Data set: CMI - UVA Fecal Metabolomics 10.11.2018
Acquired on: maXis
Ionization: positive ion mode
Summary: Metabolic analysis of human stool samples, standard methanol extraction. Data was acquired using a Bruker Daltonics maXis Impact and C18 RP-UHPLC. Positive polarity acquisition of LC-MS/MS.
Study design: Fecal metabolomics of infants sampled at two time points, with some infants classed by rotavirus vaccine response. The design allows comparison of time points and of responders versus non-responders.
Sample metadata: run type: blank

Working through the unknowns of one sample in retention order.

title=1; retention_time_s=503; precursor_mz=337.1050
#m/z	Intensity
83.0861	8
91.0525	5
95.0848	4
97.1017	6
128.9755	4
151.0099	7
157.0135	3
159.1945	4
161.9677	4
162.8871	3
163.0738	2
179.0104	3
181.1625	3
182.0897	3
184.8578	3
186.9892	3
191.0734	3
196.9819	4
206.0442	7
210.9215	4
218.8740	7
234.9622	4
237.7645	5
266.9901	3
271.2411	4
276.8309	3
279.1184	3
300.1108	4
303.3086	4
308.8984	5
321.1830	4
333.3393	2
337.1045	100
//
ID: Ion formula probably C18H18NaO5+.

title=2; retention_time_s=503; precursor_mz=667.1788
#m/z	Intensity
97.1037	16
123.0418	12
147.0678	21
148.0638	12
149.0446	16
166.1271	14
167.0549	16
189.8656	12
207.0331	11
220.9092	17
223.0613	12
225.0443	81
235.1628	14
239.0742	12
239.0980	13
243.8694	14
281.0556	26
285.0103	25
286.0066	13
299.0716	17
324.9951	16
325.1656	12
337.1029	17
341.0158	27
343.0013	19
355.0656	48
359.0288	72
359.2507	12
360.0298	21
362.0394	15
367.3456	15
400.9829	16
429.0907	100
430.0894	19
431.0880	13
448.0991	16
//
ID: Reads as siloxane background ion. A better scan would help confirm this.

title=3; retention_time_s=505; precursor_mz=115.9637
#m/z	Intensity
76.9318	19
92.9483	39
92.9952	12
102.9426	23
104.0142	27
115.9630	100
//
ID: Reads as inorganic or metal-containing ion. A better scan would help confirm this.

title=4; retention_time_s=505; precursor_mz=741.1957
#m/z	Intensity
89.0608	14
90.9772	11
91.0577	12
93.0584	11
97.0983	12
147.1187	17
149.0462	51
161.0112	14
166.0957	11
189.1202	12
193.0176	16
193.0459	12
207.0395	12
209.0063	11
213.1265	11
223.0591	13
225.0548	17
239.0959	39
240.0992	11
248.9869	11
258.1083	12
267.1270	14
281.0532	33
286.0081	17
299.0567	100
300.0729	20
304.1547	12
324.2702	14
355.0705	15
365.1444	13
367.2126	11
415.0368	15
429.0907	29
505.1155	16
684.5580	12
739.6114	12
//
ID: Small ions: 89.0608 C4H9O2+. No confident formula. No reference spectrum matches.

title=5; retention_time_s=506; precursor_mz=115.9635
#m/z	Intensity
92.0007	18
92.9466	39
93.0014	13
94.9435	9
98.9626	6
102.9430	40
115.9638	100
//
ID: Reads as inorganic or metal-containing ion. A better scan would help confirm this.

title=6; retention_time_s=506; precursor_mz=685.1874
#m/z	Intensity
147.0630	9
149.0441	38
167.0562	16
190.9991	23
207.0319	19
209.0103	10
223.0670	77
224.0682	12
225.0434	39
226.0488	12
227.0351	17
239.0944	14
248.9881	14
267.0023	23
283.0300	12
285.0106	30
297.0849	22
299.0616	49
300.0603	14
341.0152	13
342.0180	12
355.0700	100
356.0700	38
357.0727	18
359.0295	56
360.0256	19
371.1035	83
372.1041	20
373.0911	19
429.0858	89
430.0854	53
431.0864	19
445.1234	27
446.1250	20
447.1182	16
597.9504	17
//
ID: Reads as siloxane background ion.

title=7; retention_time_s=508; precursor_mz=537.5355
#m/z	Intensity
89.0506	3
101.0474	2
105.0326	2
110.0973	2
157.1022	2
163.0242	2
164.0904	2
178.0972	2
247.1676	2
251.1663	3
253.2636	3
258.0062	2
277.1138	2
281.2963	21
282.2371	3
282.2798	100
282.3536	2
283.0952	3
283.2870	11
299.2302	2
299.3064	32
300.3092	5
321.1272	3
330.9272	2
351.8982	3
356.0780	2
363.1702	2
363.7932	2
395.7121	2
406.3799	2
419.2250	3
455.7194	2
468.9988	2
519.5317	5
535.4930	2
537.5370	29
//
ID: [M+H]+ of C34H68N2O2; a weak lead is N-[2-(hexadecanoylamino)ethyl]hexadecanamide, CCCCCCCCCCCCCCCC(=O)NCCNC(=O)CCCCCCCCCCCCCCC or something close to it. Class: Fatty Acyls.
Structure candidates for C34H68N2O2 [M+H]+, most likely first: 0.64 N-[2-(hexadecanoylamino)ethyl]hexadecanamide, CCCCCCCCCCCCCCCC(=O)NCCNC(=O)CCCCCCCCCCCCCCC; 0.36 not listed
Peak assignments: 281.2963: C18H37N2+; 282.2798: C18H36NO+; 299.3064: C18H39N2O+; 537.5370: C34H69N2O2+ (precursor)

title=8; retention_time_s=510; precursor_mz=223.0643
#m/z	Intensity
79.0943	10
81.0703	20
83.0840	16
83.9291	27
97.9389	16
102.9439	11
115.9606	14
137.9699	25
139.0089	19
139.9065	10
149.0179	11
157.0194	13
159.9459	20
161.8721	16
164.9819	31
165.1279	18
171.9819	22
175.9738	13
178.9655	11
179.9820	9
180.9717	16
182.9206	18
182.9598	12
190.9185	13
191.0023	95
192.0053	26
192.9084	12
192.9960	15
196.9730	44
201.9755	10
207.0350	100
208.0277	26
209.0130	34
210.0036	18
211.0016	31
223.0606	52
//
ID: Small ions: 81.0703 C6H9+. No confident formula. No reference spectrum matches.

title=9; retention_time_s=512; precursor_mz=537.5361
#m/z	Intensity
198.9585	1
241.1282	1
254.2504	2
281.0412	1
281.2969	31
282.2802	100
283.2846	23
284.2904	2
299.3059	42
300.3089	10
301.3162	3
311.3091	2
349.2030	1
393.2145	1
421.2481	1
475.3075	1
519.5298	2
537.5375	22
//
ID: [M+H]+ of C34H68N2O2; a weak lead is N-[2-(hexadecanoylamino)ethyl]hexadecanamide, CCCCCCCCCCCCCCCC(=O)NCCNC(=O)CCCCCCCCCCCCCCC or something close to it. Class: Fatty Acyls.
Structure candidates for C34H68N2O2 [M+H]+, most likely first: 0.68 N-[2-(hexadecanoylamino)ethyl]hexadecanamide, CCCCCCCCCCCCCCCC(=O)NCCNC(=O)CCCCCCCCCCCCCCC; 0.32 not listed
Peak assignments: 281.2969: C18H37N2+; 282.2802: C18H36NO+; 299.3059: C18H39N2O+; 537.5375: C34H69N2O2+ (precursor)

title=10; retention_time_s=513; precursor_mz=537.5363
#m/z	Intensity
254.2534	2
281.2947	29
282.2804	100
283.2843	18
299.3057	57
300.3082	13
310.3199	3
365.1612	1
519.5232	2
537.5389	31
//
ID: [M+H]+ of C34H68N2O2; a weak lead is N-[2-(hexadecanoylamino)ethyl]hexadecanamide, CCCCCCCCCCCCCCCC(=O)NCCNC(=O)CCCCCCCCCCCCCCC or something close to it. Class: Fatty Acyls.
Structure candidates for C34H68N2O2 [M+H]+, most likely first: 0.68 N-[2-(hexadecanoylamino)ethyl]hexadecanamide, CCCCCCCCCCCCCCCC(=O)NCCNC(=O)CCCCCCCCCCCCCCC; 0.32 not listed
Peak assignments: 281.2947: C18H37N2+; 282.2804: C18H36NO+; 299.3057: C18H39N2O+; 537.5389: C34H69N2O2+ (precursor)

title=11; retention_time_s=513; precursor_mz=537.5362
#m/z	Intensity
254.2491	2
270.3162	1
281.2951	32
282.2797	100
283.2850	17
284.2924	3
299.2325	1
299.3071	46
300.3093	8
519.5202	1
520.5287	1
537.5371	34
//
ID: [M+H]+ of C34H68N2O2; a weak lead is N-[2-(hexadecanoylamino)ethyl]hexadecanamide, CCCCCCCCCCCCCCCC(=O)NCCNC(=O)CCCCCCCCCCCCCCC or something close to it. Class: Fatty Acyls.
Structure candidates for C34H68N2O2 [M+H]+, most likely first: 0.68 N-[2-(hexadecanoylamino)ethyl]hexadecanamide, CCCCCCCCCCCCCCCC(=O)NCCNC(=O)CCCCCCCCCCCCCCC; 0.32 not listed
Peak assignments: 281.2951: C18H37N2+; 282.2797: C18H36NO+; 299.3071: C18H39N2O+; 537.5371: C34H69N2O2+ (precursor)

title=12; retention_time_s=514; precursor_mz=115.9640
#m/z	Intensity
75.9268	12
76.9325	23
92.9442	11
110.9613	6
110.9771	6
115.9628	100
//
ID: Reads as inorganic or metal-containing ion. A better scan would help confirm this.

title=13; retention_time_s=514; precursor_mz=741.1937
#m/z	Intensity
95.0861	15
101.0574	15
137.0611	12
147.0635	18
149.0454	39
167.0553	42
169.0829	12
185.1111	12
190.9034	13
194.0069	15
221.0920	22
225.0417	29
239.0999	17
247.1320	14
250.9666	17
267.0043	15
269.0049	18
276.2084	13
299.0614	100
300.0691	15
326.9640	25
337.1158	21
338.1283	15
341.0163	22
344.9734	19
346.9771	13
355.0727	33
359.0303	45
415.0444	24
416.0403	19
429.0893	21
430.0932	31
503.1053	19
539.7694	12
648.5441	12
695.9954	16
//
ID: Reads as siloxane background ion. A better scan would help confirm this.

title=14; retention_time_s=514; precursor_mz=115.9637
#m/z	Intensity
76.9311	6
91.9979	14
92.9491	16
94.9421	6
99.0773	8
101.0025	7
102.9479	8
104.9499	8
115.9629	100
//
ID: Reads as inorganic or metal-containing ion. A better scan would help confirm this.

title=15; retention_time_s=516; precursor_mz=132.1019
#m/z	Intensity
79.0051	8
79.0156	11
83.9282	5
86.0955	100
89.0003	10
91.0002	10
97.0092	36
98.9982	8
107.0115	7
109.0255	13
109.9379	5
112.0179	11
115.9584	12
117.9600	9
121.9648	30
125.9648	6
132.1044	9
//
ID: Ion C6H14NO2+, likely [M+H]+ of C6H13NO2; structure open. Some main peaks are unassigned, so the spectrum may be mixed.

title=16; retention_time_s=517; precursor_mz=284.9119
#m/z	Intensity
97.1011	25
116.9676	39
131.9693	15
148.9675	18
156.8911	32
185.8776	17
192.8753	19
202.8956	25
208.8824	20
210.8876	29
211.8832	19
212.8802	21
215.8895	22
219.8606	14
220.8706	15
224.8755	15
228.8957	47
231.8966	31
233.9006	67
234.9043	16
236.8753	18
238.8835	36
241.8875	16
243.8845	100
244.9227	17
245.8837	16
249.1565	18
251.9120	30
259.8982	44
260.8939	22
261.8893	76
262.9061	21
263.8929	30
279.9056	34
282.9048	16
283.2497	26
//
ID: Reads as inorganic or metal-containing ion. A better scan would help confirm this.
